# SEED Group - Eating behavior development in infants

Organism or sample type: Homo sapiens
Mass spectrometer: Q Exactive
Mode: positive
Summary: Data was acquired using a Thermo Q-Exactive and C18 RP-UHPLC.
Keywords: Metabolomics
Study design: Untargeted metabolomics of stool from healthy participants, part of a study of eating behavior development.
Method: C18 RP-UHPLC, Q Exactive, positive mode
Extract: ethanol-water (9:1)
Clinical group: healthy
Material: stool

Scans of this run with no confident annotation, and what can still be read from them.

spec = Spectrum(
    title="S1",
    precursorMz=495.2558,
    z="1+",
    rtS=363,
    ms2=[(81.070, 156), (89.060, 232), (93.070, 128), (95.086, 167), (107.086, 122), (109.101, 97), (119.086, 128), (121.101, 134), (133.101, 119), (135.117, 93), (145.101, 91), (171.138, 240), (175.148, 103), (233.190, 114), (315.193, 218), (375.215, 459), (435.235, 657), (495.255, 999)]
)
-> Likely formula C24H40O9 ([M+Na]+, ion C24H40NaO9+). (p = 0.79).
Annotated peaks: 81.070 = C6H9+; 89.060 = C4H9O2+; 93.070 = C7H9+; 95.086 = C7H11+; 107.086 = C8H11+; 109.101 = C8H13+; 119.086 = C9H11+; 135.117 = C10H15+; 145.101 = C11H13+; 171.138 = C10H19O2+; 175.148 = C13H19+; 233.190 = C16H25O+; 315.193 = C18H28NaO3+; 435.235 = C22H36NaO7+ (C2H4O2 lost); 495.255 = C24H40NaO9+ precursor

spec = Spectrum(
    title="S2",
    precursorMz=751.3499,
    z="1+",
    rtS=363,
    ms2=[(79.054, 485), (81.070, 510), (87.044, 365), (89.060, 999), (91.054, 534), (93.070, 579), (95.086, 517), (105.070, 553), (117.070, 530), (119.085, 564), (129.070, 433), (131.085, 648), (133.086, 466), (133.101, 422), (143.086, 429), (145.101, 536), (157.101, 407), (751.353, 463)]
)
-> Candidate ion formulas, none certain: C38H55O15+ (100% of fragment height); C33H55N2O17+ (100% of fragment height); C36H56NaO15+ (100% of fragment height). Fragments with one fitting formula: 157.101 C12H13+, 145.101 C11H13+, 143.086 C11H11+, 131.085 C10H11+, 129.070 C10H9+, 119.085 C9H11+, 117.070 C9H9+, 105.070 C8H9+, 95.086 C7H11+, 93.070 C7H9+, 91.054 C7H7+, 89.060 C4H9O2+, 87.044 C4H7O2+, 81.070 C6H9+, 79.054 C6H7+.

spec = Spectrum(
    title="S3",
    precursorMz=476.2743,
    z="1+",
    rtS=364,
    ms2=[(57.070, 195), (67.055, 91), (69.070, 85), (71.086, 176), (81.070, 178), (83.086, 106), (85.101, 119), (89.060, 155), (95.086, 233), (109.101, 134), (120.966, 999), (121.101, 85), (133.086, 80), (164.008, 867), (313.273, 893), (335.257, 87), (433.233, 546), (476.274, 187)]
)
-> Ion formula C21H44NNaO7P+; adduct and structure open. Class: Glycerophospholipids. (p = 1.00).
Annotated peaks: 57.070 = C4H9+; 67.055 = C5H7+; 69.070 = C5H9+; 71.086 = C5H11+; 81.070 = C6H9+; 83.086 = C6H11+; 85.101 = C6H13+; 89.060 = C4H9O2+; 95.086 = C7H11+; 109.101 = C8H13+; 164.008 = C2H8NNaO4P+; 313.273 = C19H37O3+; 433.233 = C19H39NaO7P+ (C2H5N lost); 476.274 = C21H44NNaO7P+ precursor

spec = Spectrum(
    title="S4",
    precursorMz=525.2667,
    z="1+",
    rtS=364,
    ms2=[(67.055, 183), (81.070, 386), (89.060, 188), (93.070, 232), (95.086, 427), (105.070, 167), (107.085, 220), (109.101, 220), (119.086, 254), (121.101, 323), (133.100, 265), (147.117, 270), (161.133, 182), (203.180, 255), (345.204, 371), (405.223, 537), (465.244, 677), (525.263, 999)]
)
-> Neutral losses: C6H12O6 to 345.204. Fragments with one fitting formula: 161.133 C12H17+, 147.117 C11H15+, 119.086 C9H11+, 109.101 C8H13+, 107.085 C8H11+, 105.070 C8H9+, 95.086 C7H11+, 93.070 C7H9+, 89.060 C4H9O2+, 81.070 C6H9+, 67.055 C5H7+.

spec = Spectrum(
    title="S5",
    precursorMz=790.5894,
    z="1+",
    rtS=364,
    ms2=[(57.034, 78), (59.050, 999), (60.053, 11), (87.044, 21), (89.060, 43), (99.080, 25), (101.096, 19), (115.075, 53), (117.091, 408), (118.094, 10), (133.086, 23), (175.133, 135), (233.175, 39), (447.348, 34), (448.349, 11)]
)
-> Likely CC(O)COC(C)COC(C)COC(C)COC(C)COC(C)COC(C)COC(C)COC(C)COC(C)COC(C)COC(C)COC(C)CO (C39H80O14, [M+NH4]+). (p = 0.77).
Annotated peaks: 57.034 = C3H5O+; 59.050 = C3H7O+; 89.060 = C4H9O2+; 115.075 = C6H11O2+; 117.091 = C6H13O2+; 175.133 = C9H19O3+
Chance of each structure for C39H80O14 [M+NH4]+: 0.77 CC(O)COC(C)COC(C)COC(C)COC(C)COC(C)COC(C)COC(C)COC(C)COC(C)COC(C)COC(C)COC(C)CO; 0.23 other

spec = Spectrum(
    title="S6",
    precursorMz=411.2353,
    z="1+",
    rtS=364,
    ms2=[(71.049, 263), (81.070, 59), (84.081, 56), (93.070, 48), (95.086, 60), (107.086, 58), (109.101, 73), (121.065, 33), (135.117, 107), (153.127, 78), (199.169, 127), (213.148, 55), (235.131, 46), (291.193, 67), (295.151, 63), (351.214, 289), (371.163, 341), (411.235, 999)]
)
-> Neutral losses: C2H4O2 to 351.214. Fragments with one fitting formula: 153.127 C10H17O+, 135.117 C10H15+, 121.065 C8H9O+, 109.101 C8H13+, 107.086 C8H11+, 95.086 C7H11+, 93.070 C7H9+, 84.081 C5H10N+, 81.070 C6H9+, 71.049 C4H7O+.

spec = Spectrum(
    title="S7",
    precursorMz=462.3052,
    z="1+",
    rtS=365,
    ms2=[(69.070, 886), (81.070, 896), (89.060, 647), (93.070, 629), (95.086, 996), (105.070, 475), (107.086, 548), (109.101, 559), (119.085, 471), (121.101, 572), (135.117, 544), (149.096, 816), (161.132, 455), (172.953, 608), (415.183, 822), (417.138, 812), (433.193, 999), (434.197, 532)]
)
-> Tentative composition C23H44NO8+. This spectrum alone may not be enough to confirm it. (p = 0.59).
Annotated peaks: 69.070 = C5H9+; 81.070 = C6H9+; 89.060 = C4H9O2+; 93.070 = C7H9+; 95.086 = C7H11+; 105.070 = C8H9+; 107.086 = C8H11+; 109.101 = C8H13+; 119.085 = C9H11+; 135.117 = C10H15+; 149.096 = C10H13O+; 161.132 = C12H17+

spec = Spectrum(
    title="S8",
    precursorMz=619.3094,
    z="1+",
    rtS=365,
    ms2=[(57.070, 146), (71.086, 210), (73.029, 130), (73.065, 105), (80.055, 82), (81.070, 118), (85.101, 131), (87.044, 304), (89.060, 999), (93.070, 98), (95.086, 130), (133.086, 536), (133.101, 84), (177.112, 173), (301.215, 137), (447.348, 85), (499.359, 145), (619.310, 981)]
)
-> Candidate ion formulas, none certain: C33H47O11+ (92% of fragment height). The first would be C33H46O11 as [M+H]+. Assuming C33H47O11+: assigned ions: 301.215 C20H29O2+, 177.112 C8H17O4+, 95.086 C7H11+, 93.070 C7H9+, 89.060 C4H9O2+, 87.044 C4H7O2+, 85.101 C6H13+, 81.070 C6H9+, 73.065 C4H9O+, 73.029 C3H5O2+, 71.086 C5H11+, 57.070 C4H9+.

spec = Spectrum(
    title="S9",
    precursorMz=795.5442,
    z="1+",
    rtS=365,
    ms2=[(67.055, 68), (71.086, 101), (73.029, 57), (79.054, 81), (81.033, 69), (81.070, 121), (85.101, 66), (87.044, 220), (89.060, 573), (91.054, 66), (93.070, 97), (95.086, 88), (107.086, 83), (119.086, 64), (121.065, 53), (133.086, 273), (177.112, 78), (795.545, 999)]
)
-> Likely CC(O)COC(C)COC(C)COC(C)COC(C)COC(C)COC(C)COC(C)COC(C)COC(C)COC(C)COC(C)COC(C)CO (C39H80O14, [M+Na]+). Another ion of the same compound would help confirm this. (p = 0.72).
Annotated peaks: 67.055 = C5H7+; 71.086 = C5H11+; 73.029 = C3H5O2+; 79.054 = C6H7+; 81.033 = C5H5O+; 81.070 = C6H9+; 85.101 = C6H13+; 87.044 = C4H7O2+; 89.060 = C4H9O2+; 91.054 = C7H7+; 93.070 = C7H9+; 95.086 = C7H11+; 107.086 = C8H11+; 119.086 = C9H11+; 121.065 = C8H9O+; 177.112 = C8H17O4+; 795.545 = C39H80NaO14+ precursor

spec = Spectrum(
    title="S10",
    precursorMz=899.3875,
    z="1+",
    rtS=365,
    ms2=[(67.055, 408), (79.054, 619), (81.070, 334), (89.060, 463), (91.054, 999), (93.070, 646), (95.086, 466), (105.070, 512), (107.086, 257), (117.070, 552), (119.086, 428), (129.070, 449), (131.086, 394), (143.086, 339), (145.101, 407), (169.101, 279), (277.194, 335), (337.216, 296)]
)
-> Fragments with one fitting formula: 169.101 C13H13+, 145.101 C11H13+, 143.086 C11H11+, 131.086 C10H11+, 129.070 C10H9+, 119.086 C9H11+, 117.070 C9H9+, 107.086 C8H11+, 105.070 C8H9+, 95.086 C7H11+, 93.070 C7H9+, 91.054 C7H7+, 89.060 C4H9O2+, 81.070 C6H9+, 79.054 C6H7+, 67.055 C5H7+.

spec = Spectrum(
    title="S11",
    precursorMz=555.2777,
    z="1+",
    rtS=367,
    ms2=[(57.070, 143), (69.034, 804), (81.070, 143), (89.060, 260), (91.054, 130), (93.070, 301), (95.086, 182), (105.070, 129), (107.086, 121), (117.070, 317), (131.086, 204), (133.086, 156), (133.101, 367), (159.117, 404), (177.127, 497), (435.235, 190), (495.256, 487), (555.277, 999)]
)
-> Tentative composition C26H44NaO11+. Another ion of the same compound would help confirm this. (p = 0.87).
Annotated peaks: 57.070 = C4H9+; 69.034 = C4H5O+; 81.070 = C6H9+; 89.060 = C4H9O2+; 91.054 = C7H7+; 93.070 = C7H9+; 95.086 = C7H11+; 105.070 = C8H9+; 107.086 = C8H11+; 117.070 = C9H9+; 131.086 = C10H11+; 159.117 = C12H15+; 177.127 = C12H17O+; 435.235 = C22H36NaO7+; 495.256 = C24H40NaO9+ (C2H4O2 lost); 555.277 = C26H44NaO11+ precursor

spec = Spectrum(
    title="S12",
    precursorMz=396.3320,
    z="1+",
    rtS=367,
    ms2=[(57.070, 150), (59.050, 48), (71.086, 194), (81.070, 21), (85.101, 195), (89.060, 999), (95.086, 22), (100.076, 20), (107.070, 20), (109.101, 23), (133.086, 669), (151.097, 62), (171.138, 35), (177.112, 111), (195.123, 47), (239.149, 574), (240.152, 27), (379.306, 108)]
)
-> Tentatively 2-[2-[2-[2-(2-decoxyethoxy)ethoxy]ethoxy]ethoxy]ethanol, CCCCCCCCCCOCCOCCOCCOCCOCCO or a related isomer (C20H42O6, [M+NH4]+). (p = 0.51).
Annotated peaks: 57.070 = C4H9+; 59.050 = C3H7O+; 71.086 = C5H11+; 85.101 = C6H13+; 89.060 = C4H9O2+; 151.097 = C6H15O4+; 177.112 = C8H17O4+; 195.123 = C8H19O5+; 239.149 = C10H23O6+; 379.306 = C20H43O6+ (NH3 lost)
Chance of each structure for C20H42O6 [M+NH4]+: 0.51 2-[2-[2-[2-(2-decoxyethoxy)ethoxy]ethoxy]ethoxy]ethanol, CCCCCCCCCCOCCOCCOCCOCCOCCO; 0.06 CCCCC(C)CCCCOCCOCCOCCOCCOCCO; 0.05 CCCCCCC(C)CCOCCOCCOCCOCCOCCO; 0.04 CC(C)CCCCCCCOCCOCCOCCOCCOCCO; 0.04 CCCCCC(C)CCCOCCOCCOCCOCCOCCO; 0.30 other

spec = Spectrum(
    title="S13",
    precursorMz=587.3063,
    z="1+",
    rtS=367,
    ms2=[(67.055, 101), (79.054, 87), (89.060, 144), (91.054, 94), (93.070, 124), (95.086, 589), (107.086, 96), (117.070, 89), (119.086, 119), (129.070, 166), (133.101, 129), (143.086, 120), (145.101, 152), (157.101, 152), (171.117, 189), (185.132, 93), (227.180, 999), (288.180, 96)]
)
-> Tentative composition C29H47O12+. (p = 0.59).
Annotated peaks: 67.055 = C5H7+; 79.054 = C6H7+; 89.060 = C4H9O2+; 91.054 = C7H7+; 93.070 = C7H9+; 95.086 = C7H11+; 107.086 = C8H11+; 117.070 = C9H9+; 119.086 = C9H11+; 129.070 = C10H9+; 143.086 = C11H11+; 145.101 = C11H13+; 157.101 = C12H13+; 171.117 = C13H15+; 185.132 = C14H17+; 227.180 = C17H23+

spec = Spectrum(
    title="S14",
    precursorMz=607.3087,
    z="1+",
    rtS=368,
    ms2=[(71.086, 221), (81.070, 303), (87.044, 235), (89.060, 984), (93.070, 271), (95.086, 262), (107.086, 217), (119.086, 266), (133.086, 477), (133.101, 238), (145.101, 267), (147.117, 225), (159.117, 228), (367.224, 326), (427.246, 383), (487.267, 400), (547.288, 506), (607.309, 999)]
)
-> Tentative composition C30H48NaO11+. Another ion of the same compound would help confirm this. (p = 0.77).
Annotated peaks: 71.086 = C5H11+; 81.070 = C6H9+; 87.044 = C4H7O2+; 89.060 = C4H9O2+; 93.070 = C7H9+; 95.086 = C7H11+; 107.086 = C8H11+; 119.086 = C9H11+; 145.101 = C11H13+; 147.117 = C11H15+; 159.117 = C12H15+; 367.224 = C22H32NaO3+; 427.246 = C24H36NaO5+; 547.288 = C28H44NaO9+ (C2H4O2 lost); 607.309 = C30H48NaO11+ precursor

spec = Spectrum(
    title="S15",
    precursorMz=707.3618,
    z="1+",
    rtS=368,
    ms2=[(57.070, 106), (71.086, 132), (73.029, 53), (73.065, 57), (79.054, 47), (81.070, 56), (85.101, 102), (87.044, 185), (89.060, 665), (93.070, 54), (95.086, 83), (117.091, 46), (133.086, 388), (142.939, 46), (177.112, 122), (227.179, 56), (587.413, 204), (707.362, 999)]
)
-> Fragments with one fitting formula: 117.091 C6H13O2+, 95.086 C7H11+, 93.070 C7H9+, 89.060 C4H9O2+, 87.044 C4H7O2+, 85.101 C6H13+, 81.070 C6H9+, 79.054 C6H7+, 73.065 C4H9O+, 73.029 C3H5O2+, 71.086 C5H11+, 57.070 C4H9+.

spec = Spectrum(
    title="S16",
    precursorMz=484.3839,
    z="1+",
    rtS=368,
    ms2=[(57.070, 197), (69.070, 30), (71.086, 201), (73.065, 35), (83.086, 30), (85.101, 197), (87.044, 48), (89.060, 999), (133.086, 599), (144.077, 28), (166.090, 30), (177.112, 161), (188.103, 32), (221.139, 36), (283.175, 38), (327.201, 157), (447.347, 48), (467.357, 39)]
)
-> Tentatively CCCCCCCCCCOCCOCCOCCOCCOCCOCCOCCO or a related isomer (C24H50O8, [M+NH4]+). (p = 0.66).
Annotated peaks: 57.070 = C4H9+; 71.086 = C5H11+; 85.101 = C6H13+; 87.044 = C4H7O2+; 89.060 = C4H9O2+; 177.112 = C8H17O4+; 327.201 = C14H31O8+
Chance of each structure for C24H50O8 [M+NH4]+: 0.66 CCCCCCCCCCOCCOCCOCCOCCOCCOCCOCCO; 0.34 other

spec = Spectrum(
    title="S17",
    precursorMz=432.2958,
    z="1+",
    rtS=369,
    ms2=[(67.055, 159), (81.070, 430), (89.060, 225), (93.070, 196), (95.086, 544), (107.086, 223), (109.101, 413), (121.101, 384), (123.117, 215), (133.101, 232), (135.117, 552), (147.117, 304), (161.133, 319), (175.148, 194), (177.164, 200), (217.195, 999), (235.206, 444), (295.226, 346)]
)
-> Likely formula C22H38O7 ([M+NH4]+, ion C22H42NO7+). (p = 0.81).
Annotated peaks: 67.055 = C5H7+; 81.070 = C6H9+; 89.060 = C4H9O2+; 93.070 = C7H9+; 95.086 = C7H11+; 107.086 = C8H11+; 109.101 = C8H13+; 123.117 = C9H15+; 135.117 = C10H15+; 147.117 = C11H15+; 161.133 = C12H17+; 175.148 = C13H19+; 177.164 = C13H21+; 217.195 = C16H25+; 235.206 = C16H27O+; 295.226 = C18H31O3+

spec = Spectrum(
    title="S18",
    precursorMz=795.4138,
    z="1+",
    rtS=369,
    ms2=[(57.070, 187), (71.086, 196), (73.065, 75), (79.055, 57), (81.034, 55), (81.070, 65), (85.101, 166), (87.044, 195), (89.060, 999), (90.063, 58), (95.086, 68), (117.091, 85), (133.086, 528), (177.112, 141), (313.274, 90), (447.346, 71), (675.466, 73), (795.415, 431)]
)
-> Fragments with one fitting formula: 117.091 C6H13O2+, 95.086 C7H11+, 89.060 C4H9O2+, 87.044 C4H7O2+, 85.101 C6H13+, 81.070 C6H9+, 81.034 C5H5O+, 79.055 C6H7+, 73.065 C4H9O+, 71.086 C5H11+, 57.070 C4H9+.

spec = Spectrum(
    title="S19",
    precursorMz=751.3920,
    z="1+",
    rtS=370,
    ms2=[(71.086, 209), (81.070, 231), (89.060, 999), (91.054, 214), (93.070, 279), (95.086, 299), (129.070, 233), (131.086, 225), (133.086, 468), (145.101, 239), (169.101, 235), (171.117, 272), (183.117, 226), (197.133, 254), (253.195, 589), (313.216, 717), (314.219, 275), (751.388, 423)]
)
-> Fragments with one fitting formula: 171.117 C13H15+, 169.101 C13H13+, 145.101 C11H13+, 131.086 C10H11+, 129.070 C10H9+, 95.086 C7H11+, 93.070 C7H9+, 91.054 C7H7+, 89.060 C4H9O2+, 81.070 C6H9+, 71.086 C5H11+.

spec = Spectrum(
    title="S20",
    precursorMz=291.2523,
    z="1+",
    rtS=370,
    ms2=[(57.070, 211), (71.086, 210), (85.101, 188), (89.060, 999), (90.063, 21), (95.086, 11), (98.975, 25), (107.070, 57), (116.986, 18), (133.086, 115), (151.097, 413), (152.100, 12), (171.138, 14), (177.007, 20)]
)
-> Tentatively 2-[2-(2-decoxyethoxy)ethoxy]ethanol, CCCCCCCCCCOCCOCCOCCO or a related isomer (C16H34O4, [M+H]+). (p = 0.70).
Annotated peaks: 57.070 = C4H9+; 71.086 = C5H11+; 85.101 = C6H13+; 107.070 = C4H11O3+; 151.097 = C6H15O4+
Chance of each structure for C16H34O4 [M+H]+: 0.70 2-[2-(2-decoxyethoxy)ethoxy]ethanol, CCCCCCCCCCOCCOCCOCCO; 0.07 2-[2-(2-decan-2-yloxyethoxy)ethoxy]ethanol, CCCCCCCCC(C)OCCOCCOCCO; 0.23 other

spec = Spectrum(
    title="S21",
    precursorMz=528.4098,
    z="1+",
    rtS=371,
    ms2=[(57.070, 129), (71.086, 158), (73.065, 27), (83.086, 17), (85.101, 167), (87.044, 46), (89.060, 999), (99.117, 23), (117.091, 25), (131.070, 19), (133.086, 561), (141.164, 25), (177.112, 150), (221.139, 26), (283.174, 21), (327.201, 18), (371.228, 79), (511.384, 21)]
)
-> Likely CCCCCCCCCCOCCOCCOCCOCCOCCOCCOCCOCCO or a close isomer (C26H54O9, [M+NH4]+). Class: Organooxygen compounds. (p = 0.71).
Annotated peaks: 57.070 = C4H9+; 71.086 = C5H11+; 85.101 = C6H13+; 87.044 = C4H7O2+; 89.060 = C4H9O2+; 177.112 = C8H17O4+; 371.228 = C16H35O9+
Chance of each structure for C26H54O9 [M+NH4]+: 0.71 CCCCCCCCCCOCCOCCOCCOCCOCCOCCOCCOCCO; 0.29 other

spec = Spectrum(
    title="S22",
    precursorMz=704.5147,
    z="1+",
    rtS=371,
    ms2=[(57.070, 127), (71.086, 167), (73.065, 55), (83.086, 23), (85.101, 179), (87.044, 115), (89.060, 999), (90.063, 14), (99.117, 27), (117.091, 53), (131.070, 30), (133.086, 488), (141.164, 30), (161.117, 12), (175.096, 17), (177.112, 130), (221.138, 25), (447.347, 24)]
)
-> Tentatively CCCCCCCCCCOCCOCCOCCOCCOCCOCCOCCOCCOCCOCCOCCOCCO or a related isomer (C34H70O13, [M+NH4]+). Class: Organooxygen compounds. (p = 0.58).
Annotated peaks: 57.070 = C4H9+; 71.086 = C5H11+; 73.065 = C4H9O+; 85.101 = C6H13+; 87.044 = C4H7O2+; 89.060 = C4H9O2+; 117.091 = C6H13O2+; 177.112 = C8H17O4+
Chance of each structure for C34H70O13 [M+NH4]+: 0.58 CCCCCCCCCCOCCOCCOCCOCCOCCOCCOCCOCCOCCOCCOCCOCCO; 0.42 other

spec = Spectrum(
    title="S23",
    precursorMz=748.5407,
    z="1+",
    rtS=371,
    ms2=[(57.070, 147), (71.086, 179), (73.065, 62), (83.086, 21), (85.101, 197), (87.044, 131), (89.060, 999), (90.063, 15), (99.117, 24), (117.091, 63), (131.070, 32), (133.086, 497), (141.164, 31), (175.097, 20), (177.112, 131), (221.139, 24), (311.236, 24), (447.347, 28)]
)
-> Tentatively CCCCCCCCCCOCCOCCOCCOCCOCCOCCOCCOCCOCCOCCOCCOCCOCCO or a related isomer (C36H74O14, [M+NH4]+). (p = 0.61).
Annotated peaks: 57.070 = C4H9+; 71.086 = C5H11+; 73.065 = C4H9O+; 85.101 = C6H13+; 87.044 = C4H7O2+; 89.060 = C4H9O2+; 117.091 = C6H13O2+; 177.112 = C8H17O4+
Chance of each structure for C36H74O14 [M+NH4]+: 0.61 CCCCCCCCCCOCCOCCOCCOCCOCCOCCOCCOCCOCCOCCOCCOCCOCCO; 0.39 other

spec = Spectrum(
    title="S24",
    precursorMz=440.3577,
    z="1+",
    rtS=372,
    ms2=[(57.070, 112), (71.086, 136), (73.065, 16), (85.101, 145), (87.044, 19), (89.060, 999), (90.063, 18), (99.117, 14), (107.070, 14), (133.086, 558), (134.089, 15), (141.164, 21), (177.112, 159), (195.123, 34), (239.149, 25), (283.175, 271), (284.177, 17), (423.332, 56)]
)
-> Tentatively CCCCCCCCCCOCCOCCOCCOCCOCCOCCO or a related isomer (C22H46O7, [M+NH4]+). Class: Organooxygen compounds. (p = 0.64).
Annotated peaks: 57.070 = C4H9+; 71.086 = C5H11+; 85.101 = C6H13+; 89.060 = C4H9O2+; 177.112 = C8H17O4+; 283.175 = C12H27O7+; 423.332 = C22H47O7+ (NH3 lost)
Chance of each structure for C22H46O7 [M+NH4]+: 0.64 CCCCCCCCCCOCCOCCOCCOCCOCCOCCO; 0.06 CC(C)CCCCCCCOCCOCCOCCOCCOCCOCCO; 0.30 other

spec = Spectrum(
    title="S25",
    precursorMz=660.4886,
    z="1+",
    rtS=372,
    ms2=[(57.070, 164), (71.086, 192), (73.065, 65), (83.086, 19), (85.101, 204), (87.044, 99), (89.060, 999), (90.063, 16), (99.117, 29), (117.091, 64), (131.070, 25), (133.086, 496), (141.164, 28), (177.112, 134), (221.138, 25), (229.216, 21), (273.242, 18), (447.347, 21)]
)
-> Tentatively CCCCCCCCCCOCCOCCOCCOCCOCCOCCOCCOCCOCCOCCOCCO or a related isomer (C32H66O12, [M+NH4]+). (p = 0.61).
Annotated peaks: 57.070 = C4H9+; 71.086 = C5H11+; 73.065 = C4H9O+; 85.101 = C6H13+; 87.044 = C4H7O2+; 89.060 = C4H9O2+; 117.091 = C6H13O2+; 177.112 = C8H17O4+
Chance of each structure for C32H66O12 [M+NH4]+: 0.61 CCCCCCCCCCOCCOCCOCCOCCOCCOCCOCCOCCOCCOCCOCCO; 0.39 other
